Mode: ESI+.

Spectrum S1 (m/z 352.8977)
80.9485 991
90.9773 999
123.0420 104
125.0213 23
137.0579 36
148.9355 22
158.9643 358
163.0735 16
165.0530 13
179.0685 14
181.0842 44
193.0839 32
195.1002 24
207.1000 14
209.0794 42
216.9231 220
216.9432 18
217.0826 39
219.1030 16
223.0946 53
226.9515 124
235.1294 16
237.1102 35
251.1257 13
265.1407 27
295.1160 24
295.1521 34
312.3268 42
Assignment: Reads as inorganic or metal-containing ion. (p = 0.80). Retention 5.9 min.

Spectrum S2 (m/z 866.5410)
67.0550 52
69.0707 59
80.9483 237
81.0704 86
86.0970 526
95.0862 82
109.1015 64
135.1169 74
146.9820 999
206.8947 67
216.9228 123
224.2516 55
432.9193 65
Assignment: Low-mass fragments fit 135.1169 C10H15+, 109.1015 C8H13+, 95.0862 C7H11+, 86.0970 C5H12N+, 81.0704 C6H9+, 67.0550 C5H7+. Retention 5.5 min.

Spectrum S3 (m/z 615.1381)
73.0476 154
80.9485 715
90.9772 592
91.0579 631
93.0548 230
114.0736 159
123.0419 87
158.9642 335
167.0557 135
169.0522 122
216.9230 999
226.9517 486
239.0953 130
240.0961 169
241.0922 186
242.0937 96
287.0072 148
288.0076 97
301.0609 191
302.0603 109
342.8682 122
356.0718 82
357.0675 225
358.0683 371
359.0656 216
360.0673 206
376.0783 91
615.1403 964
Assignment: Low-mass fragments fit 93.0548 C3H9O3+. Retention 6.4 min.

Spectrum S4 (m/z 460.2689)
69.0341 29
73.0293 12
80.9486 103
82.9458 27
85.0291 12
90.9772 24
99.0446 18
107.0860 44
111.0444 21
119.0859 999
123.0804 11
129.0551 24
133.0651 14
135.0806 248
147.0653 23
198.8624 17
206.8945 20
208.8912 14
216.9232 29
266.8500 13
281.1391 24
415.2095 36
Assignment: Low-mass fragments fit 135.0806 C9H11O+, 119.0859 C9H11+. Tentative formulas, best first: C26H38NO6+ (score 0.25, explains 65%). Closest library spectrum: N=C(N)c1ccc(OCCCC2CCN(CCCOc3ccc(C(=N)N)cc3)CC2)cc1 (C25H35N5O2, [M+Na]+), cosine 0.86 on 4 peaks; too weak to name it. Retention 5.8 min.

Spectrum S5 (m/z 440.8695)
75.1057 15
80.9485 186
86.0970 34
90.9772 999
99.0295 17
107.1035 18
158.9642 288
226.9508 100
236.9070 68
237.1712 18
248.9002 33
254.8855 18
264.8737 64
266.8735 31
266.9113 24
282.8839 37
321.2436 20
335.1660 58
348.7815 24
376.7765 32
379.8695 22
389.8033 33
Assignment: Reads as inorganic or metal-containing ion. (p = 0.80). Retention 7.8 min.

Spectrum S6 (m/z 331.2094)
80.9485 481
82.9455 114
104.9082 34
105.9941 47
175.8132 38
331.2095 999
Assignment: Composition C15H32NaO6+; not identified further. This ion alone may not settle the call. Retention 2.8 min.

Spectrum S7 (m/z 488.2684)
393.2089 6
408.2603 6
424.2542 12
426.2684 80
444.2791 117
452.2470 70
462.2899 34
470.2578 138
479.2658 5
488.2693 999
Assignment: Mass differences fit H2O to 470.2578, 2 H2O to 452.2470, CO2 to 444.2791. Tentative formulas, best first: C24H42NO7S+ (score 0.62, explains 77%). Top candidate: [M+H]+ of C24H41NO7S. Assuming C24H42NO7S+: main product ions: 470.2578 C24H40NO6S+, 452.2470 C24H38NO5S+, 444.2791 C23H42NO5S+, 426.2684 C23H40NO4S+, 424.2542 C23H38NO4S+. Retention 4.4 min.

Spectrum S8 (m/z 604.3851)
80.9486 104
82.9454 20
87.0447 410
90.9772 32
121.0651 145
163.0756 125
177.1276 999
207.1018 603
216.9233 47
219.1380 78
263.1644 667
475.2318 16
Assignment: [M+NH4]+ of C34H50O8, probably Cc1cc(CCC(=O)OCCOCCOCCOC(=O)CCc2cc(C)c(O)c(C(C)(C)C)c2)cc(C(C)(C)C)c1O. (p = 0.84). Retention 5.3 min.
Candidates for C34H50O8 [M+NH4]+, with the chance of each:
- Cc1cc(CCC(=O)OCCOCCOCCOC(=O)CCc2cc(C)c(O)c(C(C)(C)C)c2)cc(C(C)(C)C)c1O 0.84
- other 0.16
Annotated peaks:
- 263.1644 C16H23O3+
- 219.1380 C14H19O2+
- 207.1018 C12H15O3+
- 177.1276 C12H17O+
- 163.0756 C10H11O2+
- 121.0651 C8H9O+
- 87.0447 C4H7O2+

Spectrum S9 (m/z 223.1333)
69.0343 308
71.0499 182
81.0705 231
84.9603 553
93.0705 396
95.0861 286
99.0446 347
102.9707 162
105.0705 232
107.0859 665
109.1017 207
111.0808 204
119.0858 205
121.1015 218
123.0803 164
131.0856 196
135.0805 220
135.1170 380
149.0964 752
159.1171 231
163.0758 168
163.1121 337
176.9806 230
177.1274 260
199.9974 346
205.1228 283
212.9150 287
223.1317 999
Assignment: Mass differences fit H2O to 205.1228, CH2O2 to 177.1274, C2H4O2 to 163.1121, CH2O2 + H2O to 159.1171. Low-mass fragments fit 163.1121 C11H15O+, 159.1171 C12H15+, 149.0964 C10H13O+, 135.1170 C10H15+, 135.0805 C9H11O+, 131.0856 C10H11+, 123.0803 C8H11O+, 121.1015 C9H13+, 119.0858 C9H11+, 111.0808 C7H11O+, 109.1017 C8H13+, 107.0859 C8H11+, 105.0705 C8H9+, 99.0446 C5H7O2+, 95.0861 C7H11+, 93.0705 C7H9+, 81.0705 C6H9+, 71.0499 C4H7O+. Retention 0.2 min.

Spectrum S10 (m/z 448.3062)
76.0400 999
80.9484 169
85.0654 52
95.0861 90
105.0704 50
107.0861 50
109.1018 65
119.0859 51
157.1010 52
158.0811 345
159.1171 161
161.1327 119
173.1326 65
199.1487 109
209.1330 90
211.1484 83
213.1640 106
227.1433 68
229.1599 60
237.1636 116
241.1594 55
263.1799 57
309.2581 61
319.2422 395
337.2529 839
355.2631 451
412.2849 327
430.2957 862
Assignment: [M+H-H2O]+ of C26H43NO6; best candidate, uncertain: glycocholic acid, CC(CCC(=O)NCC(=O)O)C1CCC2C3C(O)CC4CC(O)CCC4(C)C3CC(O)C12C. (p = 0.58). Retention 4.1 min.
Candidates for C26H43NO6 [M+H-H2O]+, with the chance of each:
- glycocholic acid, CC(CCC(=O)NCC(=O)O)C1CCC2C3C(O)CC4CC(O)CCC4(C)C3CC(O)C12C 0.58
- CC(CCC(=O)NCC(=O)O)C1CCC2C3(O)CCC4CC(O)CCC4(C)C3CC(O)C12C 0.05
- other 0.37
Annotated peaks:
- 430.2957 C26H40NO4+
- 412.2849 C26H38NO3+
- 355.2631 C24H35O2+
- 337.2529 C24H33O+
- 319.2422 C24H31+
- 309.2581 C23H33+
- 241.1594 C17H21O+
- 237.1636 C18H21+
- 229.1599 C16H21O+
- 227.1433 C16H19O+
- 213.1640 C16H21+
- 211.1484 C16H19+
- 209.1330 C16H17+
- 199.1487 C15H19+
- 173.1326 C13H17+
- 161.1327 C12H17+
- 159.1171 C12H15+
- 158.0811 C7H12NO3+
- 157.1010 C12H13+
- 119.0859 C9H11+
- 109.1018 C8H13+
- 107.0861 C8H11+
- 105.0704 C8H9+
- 95.0861 C7H11+
- 85.0654 C5H9O+
- 76.0400 C2H6NO2+

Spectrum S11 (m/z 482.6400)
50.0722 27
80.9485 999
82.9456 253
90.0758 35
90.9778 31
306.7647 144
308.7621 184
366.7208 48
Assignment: Reads as inorganic or metal-containing ion. (p = 0.80). Retention 4.0 min.

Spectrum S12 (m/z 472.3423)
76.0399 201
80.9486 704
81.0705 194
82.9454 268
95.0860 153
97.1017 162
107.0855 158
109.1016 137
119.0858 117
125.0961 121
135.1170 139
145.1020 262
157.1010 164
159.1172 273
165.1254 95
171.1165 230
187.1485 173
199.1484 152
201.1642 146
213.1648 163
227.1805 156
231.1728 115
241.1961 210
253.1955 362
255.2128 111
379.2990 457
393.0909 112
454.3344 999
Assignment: Composition C29H46NO4+; not identified further. Class: Steroids and steroid derivatives. (p = 0.99). Retention 4.6 min.
Annotated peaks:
- 379.2990 C27H39O+
- 253.1955 C19H25+
- 241.1961 C18H25+
- 227.1805 C17H23+
- 213.1648 C16H21+
- 201.1642 C15H21+
- 199.1484 C15H19+
- 187.1485 C14H19+
- 171.1165 C13H15+
- 159.1172 C12H15+
- 157.1010 C12H13+
- 145.1020 C11H13+
- 135.1170 C10H15+
- 125.0961 C8H13O+
- 119.0858 C9H11+
- 109.1016 C8H13+
- 107.0855 C8H11+
- 97.1017 C7H13+
- 95.0860 C7H11+
- 81.0705 C6H9+
- 76.0399 C2H6NO2+

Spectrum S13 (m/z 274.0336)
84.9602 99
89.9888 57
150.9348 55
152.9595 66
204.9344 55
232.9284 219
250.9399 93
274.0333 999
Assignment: Reads as inorganic or metal-containing ion. (p = 0.65). Retention 0.4 min.

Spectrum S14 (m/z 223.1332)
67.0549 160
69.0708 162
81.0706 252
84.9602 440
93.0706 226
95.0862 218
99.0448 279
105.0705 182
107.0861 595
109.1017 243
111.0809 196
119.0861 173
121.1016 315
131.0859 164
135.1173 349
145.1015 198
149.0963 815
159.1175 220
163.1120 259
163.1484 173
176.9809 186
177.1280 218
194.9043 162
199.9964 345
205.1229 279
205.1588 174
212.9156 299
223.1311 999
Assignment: Mass differences fit H2O to 205.1229, CH2O2 to 177.1280, C2H4O2 to 163.1120, CH2O2 + H2O to 159.1175. Low-mass fragments fit 163.1484 C12H19+, 163.1120 C11H15O+, 159.1175 C12H15+, 149.0963 C10H13O+, 145.1015 C11H13+, 135.1173 C10H15+, 131.0859 C10H11+, 121.1016 C9H13+, 119.0861 C9H11+, 111.0809 C7H11O+, 109.1017 C8H13+, 107.0861 C8H11+, 105.0705 C8H9+, 99.0448 C5H7O2+, 95.0862 C7H11+, 93.0706 C7H9+, 81.0706 C6H9+, 67.0549 C5H7+. Retention 1.2 min.

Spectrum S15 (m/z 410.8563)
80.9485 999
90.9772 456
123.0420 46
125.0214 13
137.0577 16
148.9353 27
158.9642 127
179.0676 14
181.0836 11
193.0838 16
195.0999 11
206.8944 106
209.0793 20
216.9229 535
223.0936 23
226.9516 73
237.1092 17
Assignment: Reads as inorganic or metal-containing ion. (p = 0.80). Retention 6.0 min.

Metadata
Instrument: Q Exactive
Run type: standard
Material: glycine-conjugated chenodeoxycholic acid standard
Project: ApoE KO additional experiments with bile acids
